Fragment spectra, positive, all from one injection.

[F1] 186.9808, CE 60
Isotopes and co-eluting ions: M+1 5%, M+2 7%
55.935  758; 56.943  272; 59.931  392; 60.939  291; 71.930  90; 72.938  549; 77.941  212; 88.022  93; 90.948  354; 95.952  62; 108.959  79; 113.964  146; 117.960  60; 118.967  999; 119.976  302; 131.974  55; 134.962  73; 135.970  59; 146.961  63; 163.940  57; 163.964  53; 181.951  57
Reads as inorganic or metal-containing ion. Confidence 0.80. Observed at 1.0 min.

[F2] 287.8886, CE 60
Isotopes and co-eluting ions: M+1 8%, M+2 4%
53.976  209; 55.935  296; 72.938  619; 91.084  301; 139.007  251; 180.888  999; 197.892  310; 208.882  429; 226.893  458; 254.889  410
Reads as inorganic or metal-containing ion. Confidence 0.80. Observed at 0.9 min.

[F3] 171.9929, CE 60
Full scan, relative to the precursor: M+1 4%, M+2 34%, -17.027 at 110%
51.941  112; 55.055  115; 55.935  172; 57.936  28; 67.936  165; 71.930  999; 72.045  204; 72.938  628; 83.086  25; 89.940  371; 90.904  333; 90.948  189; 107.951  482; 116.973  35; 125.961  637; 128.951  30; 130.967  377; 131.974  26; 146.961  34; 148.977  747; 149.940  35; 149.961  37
Reads as inorganic or metal-containing ion. Confidence 0.80. Observed at 0.8 min.

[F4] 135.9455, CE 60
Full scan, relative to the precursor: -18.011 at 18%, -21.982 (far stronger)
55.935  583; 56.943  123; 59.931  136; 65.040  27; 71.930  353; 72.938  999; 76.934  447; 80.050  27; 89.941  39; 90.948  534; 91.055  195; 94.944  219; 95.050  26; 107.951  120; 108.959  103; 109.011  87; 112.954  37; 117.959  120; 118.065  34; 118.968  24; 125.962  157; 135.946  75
Reads as inorganic or metal-containing ion. Confidence 0.80. Observed at 0.8 min.

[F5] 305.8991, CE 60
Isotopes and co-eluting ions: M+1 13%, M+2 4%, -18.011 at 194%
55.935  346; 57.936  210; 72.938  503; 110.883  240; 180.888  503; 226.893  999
Reads as inorganic or metal-containing ion. Confidence 0.80. Observed at 0.9 min.

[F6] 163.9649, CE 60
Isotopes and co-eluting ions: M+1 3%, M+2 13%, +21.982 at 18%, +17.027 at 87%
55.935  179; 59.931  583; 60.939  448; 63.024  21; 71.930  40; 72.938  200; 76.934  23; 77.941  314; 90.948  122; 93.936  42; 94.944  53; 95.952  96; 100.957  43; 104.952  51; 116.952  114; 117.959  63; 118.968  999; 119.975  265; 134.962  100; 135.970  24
Reads as inorganic or metal-containing ion. Confidence 0.80. Observed at 0.2 min.

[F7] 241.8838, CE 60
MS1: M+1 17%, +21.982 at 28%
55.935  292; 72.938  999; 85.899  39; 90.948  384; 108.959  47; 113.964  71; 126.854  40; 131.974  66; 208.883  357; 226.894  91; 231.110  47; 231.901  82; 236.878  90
Reads as inorganic or metal-containing ion. Confidence 0.80. Observed at 0.7 min.

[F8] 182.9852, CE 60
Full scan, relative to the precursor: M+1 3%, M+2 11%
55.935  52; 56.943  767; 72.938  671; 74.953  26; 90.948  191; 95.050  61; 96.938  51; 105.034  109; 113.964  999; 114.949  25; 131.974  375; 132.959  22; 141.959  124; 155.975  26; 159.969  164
Reads as inorganic or metal-containing ion. Confidence 0.80. Observed at 1.0 min.

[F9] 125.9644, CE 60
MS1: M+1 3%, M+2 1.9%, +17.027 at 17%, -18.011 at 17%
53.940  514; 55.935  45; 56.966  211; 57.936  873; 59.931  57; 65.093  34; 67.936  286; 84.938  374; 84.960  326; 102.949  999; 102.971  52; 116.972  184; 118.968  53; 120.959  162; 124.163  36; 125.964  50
Reads as inorganic or metal-containing ion. Confidence 0.80. Observed at 0.8 min.

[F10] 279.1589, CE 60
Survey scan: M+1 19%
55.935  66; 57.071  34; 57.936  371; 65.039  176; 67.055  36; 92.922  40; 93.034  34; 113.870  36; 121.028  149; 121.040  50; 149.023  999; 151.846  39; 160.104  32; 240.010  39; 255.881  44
[M+H]+ of C16H22O4; a weak lead is Dibutyl phthalate, CCCCOC(=O)c1ccccc1C(=O)OCCCC or something close to it. Likely class: Benzene and substituted derivatives. Confidence 0.58. Observed at 0.8 min.
Fragment ions: 65.039 = C5H5+ | 121.028 = C7H5O2+ | 149.023 = C8H5O3+
Candidates for C16H22O4 [M+H]+, with the chance of each: Dibutyl phthalate, CCCCOC(=O)c1ccccc1C(=O)OCCCC (0.34) | Octyl hydrogen phthalate, CCCCCCCCOC(=O)c1ccccc1C(=O)O (0.22) | Diisobutyl phthalate, CC(C)COC(=O)c1ccccc1C(=O)OCC(C)C (0.05) | 2-(2-methylheptoxycarbonyl)benzoic acid, CCCCCC(C)COC(=O)c1ccccc1C(=O)O (0.04) | none of these (0.35)

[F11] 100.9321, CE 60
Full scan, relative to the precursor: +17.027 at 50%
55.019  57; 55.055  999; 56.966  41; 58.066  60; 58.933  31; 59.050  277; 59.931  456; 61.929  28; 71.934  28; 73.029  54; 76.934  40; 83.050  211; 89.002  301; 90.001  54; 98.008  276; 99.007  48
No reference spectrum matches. No confident formula. Observed at 1.0 min.

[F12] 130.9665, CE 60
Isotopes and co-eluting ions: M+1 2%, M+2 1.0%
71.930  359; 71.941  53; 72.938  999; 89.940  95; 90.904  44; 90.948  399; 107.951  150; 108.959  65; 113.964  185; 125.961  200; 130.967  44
Reads as inorganic or metal-containing ion. Confidence 0.80. Observed at 1.0 min.

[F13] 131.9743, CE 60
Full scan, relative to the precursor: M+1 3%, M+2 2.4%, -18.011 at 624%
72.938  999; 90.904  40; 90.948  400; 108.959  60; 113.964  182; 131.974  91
Reads as inorganic or metal-containing ion. Confidence 0.80. Observed at 1.0 min.

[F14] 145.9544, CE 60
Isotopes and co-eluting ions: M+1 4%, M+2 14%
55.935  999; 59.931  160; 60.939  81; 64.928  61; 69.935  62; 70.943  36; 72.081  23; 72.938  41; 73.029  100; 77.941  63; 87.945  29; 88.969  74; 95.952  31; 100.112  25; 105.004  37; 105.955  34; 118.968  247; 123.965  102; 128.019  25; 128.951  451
Reads as inorganic or metal-containing ion. Confidence 0.80. Observed at 0.9 min.

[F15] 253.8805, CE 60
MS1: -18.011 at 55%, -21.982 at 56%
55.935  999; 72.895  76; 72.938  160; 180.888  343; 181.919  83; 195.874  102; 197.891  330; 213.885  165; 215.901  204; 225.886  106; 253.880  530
Reads as inorganic or metal-containing ion. Confidence 0.80. Observed at 0.1 min.

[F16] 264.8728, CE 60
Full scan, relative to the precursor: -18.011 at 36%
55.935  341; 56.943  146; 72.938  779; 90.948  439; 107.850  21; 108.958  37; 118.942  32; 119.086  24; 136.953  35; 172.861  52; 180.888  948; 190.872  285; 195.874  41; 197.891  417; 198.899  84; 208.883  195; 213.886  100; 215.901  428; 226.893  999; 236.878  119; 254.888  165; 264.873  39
Reads as inorganic or metal-containing ion. Confidence 0.80. Observed at 0.1 min.

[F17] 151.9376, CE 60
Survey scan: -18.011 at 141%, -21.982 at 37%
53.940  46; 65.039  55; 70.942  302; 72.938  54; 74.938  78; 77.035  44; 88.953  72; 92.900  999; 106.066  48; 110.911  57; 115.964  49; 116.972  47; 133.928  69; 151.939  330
Reads as inorganic or metal-containing ion. Confidence 0.65. Observed at 0.9 min.

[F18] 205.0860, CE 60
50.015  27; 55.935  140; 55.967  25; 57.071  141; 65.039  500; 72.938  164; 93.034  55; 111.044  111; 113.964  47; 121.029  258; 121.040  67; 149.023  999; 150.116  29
[M+H-H2O]+ of C12H14O4; best candidate, uncertain: Monobutyl phthalate, CCCCOC(=O)c1ccccc1C(=O)O. Likely class: Benzene and substituted derivatives. Confidence 0.60. Observed at 0.9 min.
Fragment ions: 57.071 = C4H9+ | 65.039 = C5H5+ | 93.034 = C6H5O+ | 111.044 = C6H7O2+ (C6H6O lost) | 121.029 = C7H5O2+ (C5H8O lost) | 149.023 = C8H5O3+ (C4H8 lost)
Candidates for C12H14O4 [M+H-H2O]+, with the chance of each: Monobutyl phthalate, CCCCOC(=O)c1ccccc1C(=O)O (0.60) | none of these (0.40)

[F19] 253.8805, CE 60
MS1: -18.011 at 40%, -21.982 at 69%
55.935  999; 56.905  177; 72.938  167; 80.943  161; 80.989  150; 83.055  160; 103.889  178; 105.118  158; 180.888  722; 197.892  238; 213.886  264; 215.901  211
Reads as inorganic or metal-containing ion. Confidence 0.80. Observed at 0.9 min.

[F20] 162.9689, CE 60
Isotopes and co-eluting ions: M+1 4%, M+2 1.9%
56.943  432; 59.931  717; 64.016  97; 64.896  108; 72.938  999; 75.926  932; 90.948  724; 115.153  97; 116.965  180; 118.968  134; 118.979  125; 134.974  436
Reads as inorganic or metal-containing ion. Confidence 0.65. Observed at 0.8 min.

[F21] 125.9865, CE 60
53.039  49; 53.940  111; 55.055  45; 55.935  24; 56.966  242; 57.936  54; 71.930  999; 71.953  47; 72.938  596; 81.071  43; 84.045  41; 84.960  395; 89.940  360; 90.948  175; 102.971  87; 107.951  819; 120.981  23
Reads as inorganic or metal-containing ion. Confidence 0.80. The spectrum may be mixed. Observed at 0.0 min.

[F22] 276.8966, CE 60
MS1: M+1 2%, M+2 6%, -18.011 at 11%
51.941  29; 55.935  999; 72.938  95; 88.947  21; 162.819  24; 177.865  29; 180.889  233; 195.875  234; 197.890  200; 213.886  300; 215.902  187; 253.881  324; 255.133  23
Reads as inorganic or metal-containing ion. Confidence 0.80. Observed at 0.8 min.

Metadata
Organism or sample type: Rattus norvegicus
Acquired on: Thermo Q Exactive Orbitrap
Preparation in this study: Feces (100 mg) extracted with 75% methanol, sonicated, centrifuged and filtered; reversed-phase UPLC HSS T3 column, Thermo Q Exactive Orbitrap.
Sample: health: CCl4-induced liver fibrosis; material: feces; dose: 100 mg/kg body weight; time: 2 weeks; treatment: 40% CCl4 + corn oil(Two times each week)
Dataset: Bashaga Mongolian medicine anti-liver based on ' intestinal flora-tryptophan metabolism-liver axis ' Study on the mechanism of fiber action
